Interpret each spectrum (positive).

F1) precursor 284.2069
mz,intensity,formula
89.060,61,C4H9O2+ loss of C8H21NO4
133.086,55,C6H13O3+ loss of C6H17NO3
151.097,5,C6H15O4+ loss of C6H15NO2
177.113,10,
239.149,100,C10H23O6+ loss of C2H7N
266.101,4,
267.135,8,
Interpretation: [M+NH4]+ of C12H26O6; best candidate, uncertain: 3,6,9,12,15-Pentaoxaheptadecan-1-ol, CCOCCOCCOCCOCCOCCO. Likely class: Organooxygen compounds. (p = 0.53). Observed at 2.3 min.
Possible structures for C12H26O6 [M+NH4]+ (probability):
- 3,6,9,12,15-Pentaoxaheptadecan-1-ol, CCOCCOCCOCCOCCOCCO 53%
- not listed 47%

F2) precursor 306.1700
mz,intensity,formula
87.044,1,C4H7O2+
88.076,1,C4H10NO+
96.081,6,C6H10N+
97.065,1,C6H9O+
98.060,1,C5H8NO+
101.060,1,C5H9O2+
116.071,1,C5H10NO2+ loss of C12H14O2
120.102,1,C5H14NO2+ loss of C12H10O2
126.055,1,C6H8NO2+ loss of C11H16O2
128.071,1,C6H10NO2+ loss of C11H14O2
130.086,2,C6H12NO2+ loss of C11H12O2
138.055,1,C7H8NO2+ loss of C10H16O2
160.076,1,C10H10NO+ loss of C7H14O3
228.139,1,C15H18NO+ loss of C2H6O3
246.150,1,C15H20NO2+ loss of C2H4O2
256.136,1,
270.150,1,C17H20NO2+ loss of 2 H2O
274.146,5,
288.124,2,
288.163,2,
289.118,1,
306.171,100,C17H24NO4+ precursor
Interpretation: Likely formula C17H23NO4 ([M+H]+, ion C17H24NO4+). (p = 0.76). Observed at 2.3 min.
Possible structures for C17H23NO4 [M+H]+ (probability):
- COC1CC=C2CCN3CCCC4(O)COC(=O)C=C4C23C1 18%
- not listed 82%

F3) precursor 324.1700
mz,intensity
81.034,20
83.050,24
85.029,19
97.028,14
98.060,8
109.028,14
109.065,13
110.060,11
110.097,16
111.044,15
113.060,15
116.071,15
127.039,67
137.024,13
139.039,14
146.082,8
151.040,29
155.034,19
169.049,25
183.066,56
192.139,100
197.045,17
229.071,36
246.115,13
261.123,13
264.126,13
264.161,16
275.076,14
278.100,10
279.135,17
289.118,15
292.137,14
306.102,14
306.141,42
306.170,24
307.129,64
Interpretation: Small ions: 146.082 C6H12NO3+, 116.071 C5H10NO2+, 113.060 C6H9O2+, 111.044 C6H7O2+, 110.097 C7H12N+, 109.065 C7H9O+, 109.028 C6H5O2+, 98.060 C5H8NO+, 97.028 C5H5O2+, 85.029 C4H5O2+, 83.050 C5H7O+, 81.034 C5H5O+. Formula: undetermined. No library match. Observed at 2.3 min.

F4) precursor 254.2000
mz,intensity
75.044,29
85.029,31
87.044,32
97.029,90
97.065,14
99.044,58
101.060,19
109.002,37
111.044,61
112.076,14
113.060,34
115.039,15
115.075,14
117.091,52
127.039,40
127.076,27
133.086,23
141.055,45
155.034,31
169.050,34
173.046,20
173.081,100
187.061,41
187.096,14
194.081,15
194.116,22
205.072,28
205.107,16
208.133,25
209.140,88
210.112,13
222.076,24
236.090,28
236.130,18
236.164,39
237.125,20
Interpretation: Formula: undetermined. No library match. Observed at 2.4 min.

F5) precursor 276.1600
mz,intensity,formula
83.049,1,C5H7O+ loss of C11H15NO2
84.045,1,C4H6NO+ loss of C12H16O2
84.081,1,C5H10N+ loss of C11H12O3
85.029,3,C4H5O2+ loss of C12H17NO
86.060,1,C4H8NO+ loss of C12H14O2
95.049,1,C6H7O+ loss of C10H15NO2
98.060,1,C5H8NO+ loss of C11H14O2
99.044,2,C5H7O2+ loss of C11H15NO
110.060,2,C6H8NO+ loss of C10H14O2
111.044,1,C6H7O2+ loss of C10H15NO
113.060,1,C6H9O2+ loss of C10H13NO
124.076,1,C7H10NO+ loss of C9H12O2
126.056,1,C6H8NO2+ loss of C10H14O
128.071,2,C6H10NO2+ loss of C10H12O
136.076,1,C8H10NO+ loss of C8H12O2
138.055,2,C7H8NO2+ loss of C9H14O
152.071,2,C8H10NO2+ loss of C8H12O
155.070,1,C8H11O3+ loss of C8H11N
158.061,1,C10H8NO+ loss of C6H14O2
167.070,1,C9H11O3+ loss of C7H11N
170.082,3,C8H12NO3+ loss of C8H10
197.081,1,
202.107,5,
212.092,2,
223.098,1,
226.107,1,
227.103,1,
230.118,1,C14H16NO2+ loss of C2H6O
230.154,1,C15H20NO+ loss of CH2O2
232.133,1,C14H18NO2+ loss of C2H4O
241.106,1,
244.118,3,
258.151,3,
259.109,1,
262.035,1,
276.160,100,C16H22NO3+ precursor
Interpretation: Ion formula probably C16H22NO3+. (p = 0.84). Observed at 2.4 min.

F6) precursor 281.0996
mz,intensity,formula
120.066,10,C4H10NO3+ loss of C6H3N5O
124.076,5,C7H10NO+ loss of C3H3N5O3
136.062,100,C5H6N5+ loss of C5H7NO4
162.041,71,C6H4N5O+ loss of C4H9NO3
245.129,8,
263.139,13,
281.097,10,C10H13N6O4+ precursor
Interpretation: [M+H]+ of C10H12N6O4; best candidate, uncertain: 3-hydroxy-2-(7H-purin-6-ylcarbamoylamino)butanoic acid, CC(O)C(NC(=O)Nc1ncnc2nc[nH]c12)C(=O)O. (p = 0.64). Observed at 2.4 min.
Possible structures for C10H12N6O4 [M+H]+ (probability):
- 3-hydroxy-2-(7H-purin-6-ylcarbamoylamino)butanoic acid, CC(O)C(NC(=O)Nc1ncnc2nc[nH]c12)C(=O)O 64%
- not listed 36%

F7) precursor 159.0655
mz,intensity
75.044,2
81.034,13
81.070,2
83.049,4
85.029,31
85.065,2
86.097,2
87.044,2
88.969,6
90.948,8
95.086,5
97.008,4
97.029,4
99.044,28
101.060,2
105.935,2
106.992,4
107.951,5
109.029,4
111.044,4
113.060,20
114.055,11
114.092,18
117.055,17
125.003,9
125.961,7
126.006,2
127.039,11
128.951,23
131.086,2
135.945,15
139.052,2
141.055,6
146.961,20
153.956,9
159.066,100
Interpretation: The ion is C7H11O4+. May be an in-source fragment. Observed at 2.4 min.

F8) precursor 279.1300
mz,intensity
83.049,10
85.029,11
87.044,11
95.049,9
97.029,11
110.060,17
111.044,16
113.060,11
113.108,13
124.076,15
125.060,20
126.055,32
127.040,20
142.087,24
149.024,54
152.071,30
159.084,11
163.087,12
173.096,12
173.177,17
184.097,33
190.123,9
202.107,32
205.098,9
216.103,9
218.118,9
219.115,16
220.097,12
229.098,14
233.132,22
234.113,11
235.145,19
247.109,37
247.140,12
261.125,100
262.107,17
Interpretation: Small ions: 152.071 C8H10NO2+, 142.087 C7H12NO2+, 126.055 C6H8NO2+, 125.060 C7H9O2+, 124.076 C7H10NO+, 113.108 C6H13N2+, 113.060 C6H9O2+, 111.044 C6H7O2+, 110.060 C6H8NO+, 97.029 C5H5O2+, 95.049 C6H7O+, 87.044 C4H7O2+, 85.029 C4H5O2+, 83.049 C5H7O+. Formula: undetermined. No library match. Observed at 2.5 min.

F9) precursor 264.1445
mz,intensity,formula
83.049,6,C5H7O+ loss of C6H15NO5
84.045,6,C4H6NO+ loss of C7H16O5
86.060,14,C4H8NO+ loss of C7H14O5
104.071,100,C4H10NO2+ loss of C7H12O4
110.060,7,C6H8NO+ loss of C5H14O5
111.044,18,C6H7O2+ loss of C5H15NO4
115.075,6,C6H11O2+ loss of C5H11NO4
126.055,10,C6H8NO2+ loss of C5H14O4
128.071,15,C6H10NO2+ loss of C5H12O4
138.055,6,C7H8NO2+ loss of C4H14O4
140.071,6,C7H10NO2+ loss of C4H12O4
154.050,5,
158.082,5,C7H12NO3+ loss of C4H10O3
162.092,5,C10H12NO+ loss of CH10O5
182.082,8,C9H12NO3+ loss of C2H10O3
190.123,9,
200.092,9,C9H14NO4+ loss of C2H8O2
204.102,7,
204.138,5,
214.072,6,
214.107,10,C10H16NO4+ loss of CH6O2
218.118,11,
220.134,4,
232.117,22,C10H18NO5+ loss of CH4O
246.112,25,
246.132,4,
246.154,8,
Interpretation: Ion formula probably C11H22NO6+. (p = 0.56). Observed at 2.5 min.

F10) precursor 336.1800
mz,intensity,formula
98.060,3,C5H8NO+
101.060,2,C5H9O2+
111.044,2,C6H7O2+
116.071,2,C5H10NO2+
124.076,2,C7H10NO+
126.055,2,C6H8NO2+
133.076,5,
134.061,4,C8H8NO+
135.044,10,C8H7O2+
138.055,4,C7H8NO2+ loss of C11H18O3
140.071,2,C7H10NO2+ loss of C11H16O3
152.071,2,C8H10NO2+ loss of C10H16O3
153.055,2,C8H9O3+ loss of C10H17NO2
166.086,3,C9H12NO2+ loss of C9H14O3
166.123,3,C10H16NO+ loss of C8H10O4
167.071,2,C9H11O3+ loss of C9H15NO2
168.066,3,C8H10NO3+ loss of C10H16O2
180.066,3,C9H10NO3+ loss of C9H16O2
194.045,2,C9H8NO4+ loss of C9H18O
194.081,5,C10H12NO3+ loss of C8H14O2
195.065,5,C10H11O4+ loss of C8H15NO
200.093,2,
202.108,3,C9H16NO4+ loss of C9H10O
226.106,3,
227.092,2,C11H15O5+ loss of C7H11N
232.082,3,
244.118,2,C11H18NO5+ loss of C7H8
268.117,6,C13H18NO5+ loss of C5H8
286.126,7,
291.134,3,
304.138,6,
318.101,2,
318.140,5,
318.172,2,C18H24NO4+ loss of H2O
319.130,5,
336.182,100,C18H26NO5+ precursor
Interpretation: Likely formula C18H25NO5 ([M+H]+, ion C18H26NO5+). A better scan would help confirm this. (p = 0.71). Observed at 2.5 min.

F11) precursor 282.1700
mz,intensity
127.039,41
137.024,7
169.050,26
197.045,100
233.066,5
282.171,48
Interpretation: The ion is C15H24NO4+. Observed at 2.5 min.

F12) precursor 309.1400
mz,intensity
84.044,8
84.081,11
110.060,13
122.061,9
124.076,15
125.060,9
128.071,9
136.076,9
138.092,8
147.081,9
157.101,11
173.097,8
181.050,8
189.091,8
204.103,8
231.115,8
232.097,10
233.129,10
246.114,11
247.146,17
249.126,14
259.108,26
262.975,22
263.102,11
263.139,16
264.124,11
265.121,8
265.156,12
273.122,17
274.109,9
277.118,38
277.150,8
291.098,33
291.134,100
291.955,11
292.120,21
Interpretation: Likely metal adduct ion. (p = 0.55). Observed at 2.5 min.

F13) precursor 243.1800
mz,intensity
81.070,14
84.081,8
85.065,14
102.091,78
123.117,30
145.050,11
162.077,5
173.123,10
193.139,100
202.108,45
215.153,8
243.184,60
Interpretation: Small ions: 102.091 C5H12NO+, 84.081 C5H10N+, 81.070 C6H9+. Formula: undetermined. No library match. Observed at 2.5 min.

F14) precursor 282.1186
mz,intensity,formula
127.039,45,C6H7O3+ loss of C4H13NO5
137.024,6,C7H5O3+ loss of C3H15NO5
169.050,24,C8H9O4+ loss of C2H11NO4
197.045,100,C9H9O5+ loss of CH11NO3
233.066,5,C9H13O7+ loss of CH7NO
Interpretation: Likely formula C10H16O8 ([M+NH4]+, ion C10H20NO8+). (p = 0.89). Observed at 2.5 min.

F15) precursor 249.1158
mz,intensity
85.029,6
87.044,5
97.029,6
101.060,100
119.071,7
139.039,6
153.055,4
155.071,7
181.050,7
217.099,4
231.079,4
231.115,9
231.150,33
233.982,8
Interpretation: Small ions: 119.071 C5H11O3+, 101.060 C5H9O2+, 87.044 C4H7O2+, 85.029 C4H5O2+. Formula: undetermined. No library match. Observed at 2.5 min.

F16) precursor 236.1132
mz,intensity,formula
121.076,18,
159.066,100,C7H11O4+ loss of C2H7NO2
190.123,7,
218.082,4,
218.117,7,
Interpretation: Likely triacetin, CC(=O)OCC(COC(C)=O)OC(C)=O (C9H14O6, [M+NH4]+). (p = 0.79). Observed at 2.6 min.
Possible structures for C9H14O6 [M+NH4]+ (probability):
- triacetin, CC(=O)OCC(COC(C)=O)OC(C)=O 79%
- 1,1-diacetyloxypropan-2-yl acetate, CC(=O)OC(C)C(OC(C)=O)OC(C)=O 4%
- not listed 17%

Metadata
Source given for the study: environmental samples
MS platform: Q Exactive
Preparation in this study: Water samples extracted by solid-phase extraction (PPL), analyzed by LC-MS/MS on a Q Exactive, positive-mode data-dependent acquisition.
Setting: coral reef, Moorea
Extract: solid-phase extraction (PPL)
Material: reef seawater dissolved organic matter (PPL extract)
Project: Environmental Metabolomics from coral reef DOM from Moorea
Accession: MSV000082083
